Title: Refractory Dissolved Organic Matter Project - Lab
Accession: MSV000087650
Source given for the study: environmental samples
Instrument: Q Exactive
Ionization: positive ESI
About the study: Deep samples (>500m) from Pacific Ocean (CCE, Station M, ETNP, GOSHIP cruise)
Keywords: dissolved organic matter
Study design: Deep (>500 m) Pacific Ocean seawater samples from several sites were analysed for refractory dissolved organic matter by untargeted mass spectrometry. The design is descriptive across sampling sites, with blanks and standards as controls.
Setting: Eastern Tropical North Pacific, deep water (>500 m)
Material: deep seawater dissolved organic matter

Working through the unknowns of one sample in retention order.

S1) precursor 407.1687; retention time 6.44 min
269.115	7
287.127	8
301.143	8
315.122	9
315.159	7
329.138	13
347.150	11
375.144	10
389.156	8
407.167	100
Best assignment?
C21H27O8+; most likely C21H26O8 as [M+H]+. No structure assigned. Estimated probability 0.86.
Peak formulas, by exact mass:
269.115 C17H17O3+
287.127 C17H19O4+
301.143 C18H21O4+
315.122 C18H19O5+ loss of C3H8O3
315.159 C19H23O4+ loss of C2H4O4
329.138 C19H21O5+ loss of C2H6O3
407.167 precursor

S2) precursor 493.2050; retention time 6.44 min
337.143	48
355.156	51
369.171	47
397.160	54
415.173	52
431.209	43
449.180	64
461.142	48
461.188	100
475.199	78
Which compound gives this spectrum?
Best ion formula, uncertain: C25H33O10+. This scan alone may not settle the call.

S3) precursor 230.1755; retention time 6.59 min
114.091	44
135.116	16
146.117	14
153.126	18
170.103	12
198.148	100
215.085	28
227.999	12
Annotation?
C12H24NO3+; most likely C12H23NO3 as [M+H]+. No structure assigned. Estimated probability 0.78.
Peak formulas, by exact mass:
114.091 C6H12NO+
135.116 C10H15+ loss of C2H9NO3
146.117 C7H16NO2+ loss of C5H8O
153.126 C10H17O+ loss of C2H7NO2
198.148 C11H20NO2+ loss of CH4O
Candidates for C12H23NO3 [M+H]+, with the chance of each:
methyl 6-(pentanoylamino)hexanoate, CCCCC(=O)NCCCCCC(=O)OC 0.13
methyl 6-(3-methylbutanoylamino)hexanoate, COC(=O)CCCCCNC(=O)CC(C)C 0.09
not listed 0.78
